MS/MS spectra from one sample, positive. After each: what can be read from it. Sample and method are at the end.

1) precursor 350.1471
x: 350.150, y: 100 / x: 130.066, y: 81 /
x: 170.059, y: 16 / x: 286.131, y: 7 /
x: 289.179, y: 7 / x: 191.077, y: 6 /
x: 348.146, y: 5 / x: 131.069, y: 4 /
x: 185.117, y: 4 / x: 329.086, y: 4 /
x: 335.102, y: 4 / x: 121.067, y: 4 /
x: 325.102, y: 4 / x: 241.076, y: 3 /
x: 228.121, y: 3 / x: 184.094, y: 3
Tentative composition C20H20N3O3+. Confidence 0.60. Retention time: 3.1 min.

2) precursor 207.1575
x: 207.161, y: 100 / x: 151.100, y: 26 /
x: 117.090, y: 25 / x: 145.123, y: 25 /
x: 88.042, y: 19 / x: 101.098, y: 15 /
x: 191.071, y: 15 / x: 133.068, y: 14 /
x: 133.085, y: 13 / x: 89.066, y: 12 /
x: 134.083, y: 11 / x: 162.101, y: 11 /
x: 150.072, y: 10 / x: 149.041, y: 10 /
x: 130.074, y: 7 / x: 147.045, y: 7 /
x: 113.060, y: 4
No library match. Formula: undetermined. Losses from the precursor: C2H7N to 162.101. Retention time: 3.3 min.

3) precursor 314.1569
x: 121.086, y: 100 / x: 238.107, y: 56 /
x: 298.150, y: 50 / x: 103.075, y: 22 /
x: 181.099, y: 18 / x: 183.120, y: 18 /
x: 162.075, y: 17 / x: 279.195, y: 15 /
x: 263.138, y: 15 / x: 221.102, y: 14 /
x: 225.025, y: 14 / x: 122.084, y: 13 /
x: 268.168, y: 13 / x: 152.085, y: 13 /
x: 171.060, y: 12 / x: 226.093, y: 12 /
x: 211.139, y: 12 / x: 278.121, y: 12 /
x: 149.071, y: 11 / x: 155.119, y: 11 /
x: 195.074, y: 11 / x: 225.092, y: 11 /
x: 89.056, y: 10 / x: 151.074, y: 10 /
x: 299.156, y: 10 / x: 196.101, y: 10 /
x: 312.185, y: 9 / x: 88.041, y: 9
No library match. Formula: undetermined. Low-mass fragments fit 121.086 C5H13O3+, 88.041 C3H6NO2+. Retention time: 3.4 min.

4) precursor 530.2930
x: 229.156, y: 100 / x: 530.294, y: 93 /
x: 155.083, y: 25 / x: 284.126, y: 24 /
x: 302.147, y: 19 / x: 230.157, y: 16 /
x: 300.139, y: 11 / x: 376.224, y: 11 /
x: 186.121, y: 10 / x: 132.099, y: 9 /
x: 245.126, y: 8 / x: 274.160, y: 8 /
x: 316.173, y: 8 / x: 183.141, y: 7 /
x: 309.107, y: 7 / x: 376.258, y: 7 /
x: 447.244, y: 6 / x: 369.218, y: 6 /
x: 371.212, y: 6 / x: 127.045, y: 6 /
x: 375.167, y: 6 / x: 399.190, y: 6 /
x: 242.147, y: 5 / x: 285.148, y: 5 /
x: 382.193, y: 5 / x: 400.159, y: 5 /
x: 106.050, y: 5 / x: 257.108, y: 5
Ion C27H40N5O6+, likely [M+H]+ of C27H39N5O6; structure open. Likely class: Polypeptides. A better scan would help confirm this. Confidence 0.92. Retention time: 3.4 min.
Possible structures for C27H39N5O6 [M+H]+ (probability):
- CCC(C)C(NC(=O)C1CCCN1C(=O)C(Cc1ccccc1)NC(=O)C1CCCN1C(=O)CN)C(=O)O, p=0.44
- CC(C)CC(NC(=O)C1CCCN1C(=O)C(Cc1ccccc1)NC(=O)C1CCCN1C(=O)CN)C(=O)O, p=0.19
- something else, p=0.37

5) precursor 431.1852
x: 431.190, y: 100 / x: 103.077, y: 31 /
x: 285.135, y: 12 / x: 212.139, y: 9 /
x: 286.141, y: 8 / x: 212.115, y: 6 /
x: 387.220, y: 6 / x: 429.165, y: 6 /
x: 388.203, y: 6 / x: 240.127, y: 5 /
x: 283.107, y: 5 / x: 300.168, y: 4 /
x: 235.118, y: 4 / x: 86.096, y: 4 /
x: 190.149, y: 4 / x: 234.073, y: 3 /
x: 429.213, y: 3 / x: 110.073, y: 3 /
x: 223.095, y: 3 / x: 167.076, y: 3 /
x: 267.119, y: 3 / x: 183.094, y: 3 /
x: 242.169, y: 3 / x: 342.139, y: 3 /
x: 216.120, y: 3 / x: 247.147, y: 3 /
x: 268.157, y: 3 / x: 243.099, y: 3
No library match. Formula: undetermined. Low-mass fragments fit 103.077 C5H11O2+, 86.096 C5H12N+. Retention time: 3.4 min.

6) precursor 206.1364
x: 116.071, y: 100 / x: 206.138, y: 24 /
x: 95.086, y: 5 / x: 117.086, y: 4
Tentative composition C9H20NO4+. Confidence 0.70. Retention time: 3.1 min.

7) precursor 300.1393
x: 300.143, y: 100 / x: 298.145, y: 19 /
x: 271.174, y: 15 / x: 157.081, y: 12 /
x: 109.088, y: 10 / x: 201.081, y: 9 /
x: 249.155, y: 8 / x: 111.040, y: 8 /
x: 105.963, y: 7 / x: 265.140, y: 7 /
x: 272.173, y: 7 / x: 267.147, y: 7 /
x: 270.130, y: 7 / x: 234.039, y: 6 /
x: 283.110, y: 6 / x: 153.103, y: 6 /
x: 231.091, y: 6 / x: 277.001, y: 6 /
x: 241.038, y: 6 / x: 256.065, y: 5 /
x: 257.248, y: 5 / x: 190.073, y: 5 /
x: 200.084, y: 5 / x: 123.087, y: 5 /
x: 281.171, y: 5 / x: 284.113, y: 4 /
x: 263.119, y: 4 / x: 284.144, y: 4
Tentative composition C12H23NNaO6+. This ion alone may not settle the call. Retention time: 3.3 min.

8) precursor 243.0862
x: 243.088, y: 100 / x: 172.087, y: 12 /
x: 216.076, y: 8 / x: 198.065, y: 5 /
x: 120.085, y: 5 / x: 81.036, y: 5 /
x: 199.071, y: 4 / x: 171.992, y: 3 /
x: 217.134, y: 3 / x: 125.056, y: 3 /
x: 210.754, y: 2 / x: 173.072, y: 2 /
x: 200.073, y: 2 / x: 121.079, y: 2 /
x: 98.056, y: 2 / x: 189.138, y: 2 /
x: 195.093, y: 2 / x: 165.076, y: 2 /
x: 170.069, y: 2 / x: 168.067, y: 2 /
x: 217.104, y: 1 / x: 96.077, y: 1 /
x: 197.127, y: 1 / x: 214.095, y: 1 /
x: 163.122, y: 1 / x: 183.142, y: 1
[M+H]+ of C12H10N4O2; best candidate, uncertain: lumichrome, Cc1cc2nc3[nH]c(=O)[nH]c(=O)c3nc2cc1C. Retention time: 3.3 min.

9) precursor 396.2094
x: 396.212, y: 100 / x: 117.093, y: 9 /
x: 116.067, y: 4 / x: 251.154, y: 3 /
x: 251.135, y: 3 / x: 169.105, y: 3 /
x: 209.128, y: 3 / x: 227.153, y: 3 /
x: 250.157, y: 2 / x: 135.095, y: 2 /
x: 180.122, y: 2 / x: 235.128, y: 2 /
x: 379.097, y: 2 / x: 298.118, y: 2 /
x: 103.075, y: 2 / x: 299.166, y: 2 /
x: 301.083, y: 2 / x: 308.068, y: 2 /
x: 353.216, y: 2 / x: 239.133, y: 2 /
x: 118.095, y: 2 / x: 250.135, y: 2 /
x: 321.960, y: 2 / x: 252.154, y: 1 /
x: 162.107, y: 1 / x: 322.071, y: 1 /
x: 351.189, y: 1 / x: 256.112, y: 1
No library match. Formula: undetermined. Losses from the precursor: C6H10O4 to 250.157. Low-mass fragments fit 117.093 C6H13O2+. Retention time: 3.2 min.

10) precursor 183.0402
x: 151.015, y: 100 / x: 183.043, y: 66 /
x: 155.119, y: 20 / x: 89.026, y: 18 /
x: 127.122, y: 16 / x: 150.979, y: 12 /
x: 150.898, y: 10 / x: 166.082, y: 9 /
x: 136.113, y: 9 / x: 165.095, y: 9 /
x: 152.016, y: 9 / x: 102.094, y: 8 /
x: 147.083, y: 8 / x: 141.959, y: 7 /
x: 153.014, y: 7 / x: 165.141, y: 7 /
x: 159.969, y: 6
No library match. Formula: undetermined. Losses from the precursor: CH4O to 151.015. Retention time: 3.1 min.

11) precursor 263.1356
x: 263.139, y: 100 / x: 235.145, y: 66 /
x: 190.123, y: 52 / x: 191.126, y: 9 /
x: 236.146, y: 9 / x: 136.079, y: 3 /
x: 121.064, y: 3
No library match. Ranked ion formulas (unconfirmed): C14H19N2O3+, score 0.22. Losses from the precursor: CO to 235.145. Retention time: 3.2 min.

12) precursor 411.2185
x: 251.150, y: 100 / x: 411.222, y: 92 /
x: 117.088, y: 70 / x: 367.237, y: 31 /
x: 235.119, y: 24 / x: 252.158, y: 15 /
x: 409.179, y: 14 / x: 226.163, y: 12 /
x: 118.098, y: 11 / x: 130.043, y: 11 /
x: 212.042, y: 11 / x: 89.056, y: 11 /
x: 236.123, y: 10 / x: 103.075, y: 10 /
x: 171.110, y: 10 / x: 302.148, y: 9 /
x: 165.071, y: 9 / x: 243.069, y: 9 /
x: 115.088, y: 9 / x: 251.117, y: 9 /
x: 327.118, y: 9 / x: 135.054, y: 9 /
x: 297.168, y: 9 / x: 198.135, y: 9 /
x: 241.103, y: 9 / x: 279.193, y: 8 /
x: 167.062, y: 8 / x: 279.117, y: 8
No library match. Formula: undetermined. Low-mass fragments fit 118.098 C4H12N3O+, 115.088 C5H11N2O+. Retention time: 3.3 min.

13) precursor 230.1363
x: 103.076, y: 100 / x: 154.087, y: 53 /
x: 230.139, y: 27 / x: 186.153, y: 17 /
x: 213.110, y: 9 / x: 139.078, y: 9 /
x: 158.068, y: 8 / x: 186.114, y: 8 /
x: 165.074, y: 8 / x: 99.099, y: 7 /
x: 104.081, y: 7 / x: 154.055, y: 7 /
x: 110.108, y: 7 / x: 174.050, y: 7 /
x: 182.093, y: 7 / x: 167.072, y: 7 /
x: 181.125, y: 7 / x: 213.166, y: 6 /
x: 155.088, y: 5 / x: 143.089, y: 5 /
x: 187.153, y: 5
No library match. Ranked ion formulas (unconfirmed): C11H20NO4+, score 0.71. Top candidate: [M+H]+ of C11H19NO4. Retention time: 3.1 min.

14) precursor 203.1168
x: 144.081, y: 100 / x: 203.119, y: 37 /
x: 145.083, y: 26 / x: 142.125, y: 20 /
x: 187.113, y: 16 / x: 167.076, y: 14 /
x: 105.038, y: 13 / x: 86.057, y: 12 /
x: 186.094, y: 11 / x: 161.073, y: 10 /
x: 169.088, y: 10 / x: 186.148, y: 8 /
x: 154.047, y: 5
Likely N-Acetyltryptamine, CC(=O)NCCc1c[nH]c2ccccc12 (C12H14N2O, [M+H]+). Likely class: Indoles and derivatives. Confidence 0.72. Retention time: 3.3 min.
Possible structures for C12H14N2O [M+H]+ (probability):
- N-Acetyltryptamine, CC(=O)NCCc1c[nH]c2ccccc12, p=0.72
- something else, p=0.28

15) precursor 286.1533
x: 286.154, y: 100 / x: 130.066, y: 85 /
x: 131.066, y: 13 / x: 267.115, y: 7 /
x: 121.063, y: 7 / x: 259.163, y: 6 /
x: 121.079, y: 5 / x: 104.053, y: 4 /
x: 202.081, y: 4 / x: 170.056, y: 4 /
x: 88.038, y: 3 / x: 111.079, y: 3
Tentative composition C16H20N3O2+. Likely class: Indoles and derivatives. Confidence 0.58. Retention time: 3.2 min.

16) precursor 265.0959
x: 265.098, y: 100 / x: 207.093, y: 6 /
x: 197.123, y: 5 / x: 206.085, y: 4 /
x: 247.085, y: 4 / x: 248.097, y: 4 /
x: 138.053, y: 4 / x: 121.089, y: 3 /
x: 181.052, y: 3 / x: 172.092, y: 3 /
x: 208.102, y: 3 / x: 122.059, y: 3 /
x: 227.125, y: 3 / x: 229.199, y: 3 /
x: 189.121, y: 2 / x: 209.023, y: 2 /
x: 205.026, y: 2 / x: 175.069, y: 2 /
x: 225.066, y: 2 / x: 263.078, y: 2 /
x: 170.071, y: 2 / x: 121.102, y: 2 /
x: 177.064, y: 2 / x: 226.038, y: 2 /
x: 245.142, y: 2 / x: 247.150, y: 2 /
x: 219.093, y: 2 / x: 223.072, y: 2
Tentative composition C16H13N2O2+. Retention time: 3.2 min.

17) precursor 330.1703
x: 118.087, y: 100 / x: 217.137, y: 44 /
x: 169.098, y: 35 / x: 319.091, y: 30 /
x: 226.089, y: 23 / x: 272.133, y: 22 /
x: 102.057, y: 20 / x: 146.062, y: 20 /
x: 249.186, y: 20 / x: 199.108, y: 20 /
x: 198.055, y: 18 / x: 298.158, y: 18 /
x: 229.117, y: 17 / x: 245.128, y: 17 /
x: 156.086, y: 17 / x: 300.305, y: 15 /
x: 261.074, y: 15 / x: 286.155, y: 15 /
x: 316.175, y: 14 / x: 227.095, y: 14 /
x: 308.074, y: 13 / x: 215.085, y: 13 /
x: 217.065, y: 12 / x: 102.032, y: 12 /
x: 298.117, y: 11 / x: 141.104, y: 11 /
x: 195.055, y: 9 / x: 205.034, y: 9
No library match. Formula: undetermined. Low-mass fragments fit 141.104 C7H13N2O+, 118.087 C5H12NO2+, 102.057 C4H8NO2+. Retention time: 3.2 min.

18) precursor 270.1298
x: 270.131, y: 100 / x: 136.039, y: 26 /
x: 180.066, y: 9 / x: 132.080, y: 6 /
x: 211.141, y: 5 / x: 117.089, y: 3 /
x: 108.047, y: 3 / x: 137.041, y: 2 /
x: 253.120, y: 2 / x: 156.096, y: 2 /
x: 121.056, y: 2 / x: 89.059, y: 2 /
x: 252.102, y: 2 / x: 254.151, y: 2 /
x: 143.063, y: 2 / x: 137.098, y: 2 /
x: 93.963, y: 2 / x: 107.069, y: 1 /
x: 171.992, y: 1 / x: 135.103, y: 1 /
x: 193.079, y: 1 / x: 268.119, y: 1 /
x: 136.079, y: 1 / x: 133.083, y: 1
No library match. Ranked ion formulas (unconfirmed): C13H20NO5+, score 0.18. Low-mass fragments fit 89.059 C4H9O2+. Retention time: 3.0 min.

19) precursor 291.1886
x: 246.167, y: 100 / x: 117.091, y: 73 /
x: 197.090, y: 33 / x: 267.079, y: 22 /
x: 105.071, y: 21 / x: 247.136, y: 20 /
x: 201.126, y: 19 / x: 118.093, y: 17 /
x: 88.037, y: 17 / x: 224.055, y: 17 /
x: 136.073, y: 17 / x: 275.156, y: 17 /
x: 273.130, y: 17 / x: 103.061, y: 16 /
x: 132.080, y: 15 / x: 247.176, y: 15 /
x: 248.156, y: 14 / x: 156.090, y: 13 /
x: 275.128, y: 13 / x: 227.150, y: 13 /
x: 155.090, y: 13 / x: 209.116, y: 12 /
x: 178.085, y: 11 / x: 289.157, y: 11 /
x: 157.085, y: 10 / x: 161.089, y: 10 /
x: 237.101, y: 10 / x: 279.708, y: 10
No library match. Formula: undetermined. Low-mass fragments fit 105.071 C8H9+. Retention time: 3.3 min.

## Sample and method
Species: Staphylococcus aureus
MS platform: maXis
Preparation in this study: Mouse samples and SA113 culture extracts (EtOAc/CHCl3 or MeOH) analysed by LC-MS on a maXis qTOF instrument.
Strain: SA113
Extract: ethyl acetate/chloroform
Project: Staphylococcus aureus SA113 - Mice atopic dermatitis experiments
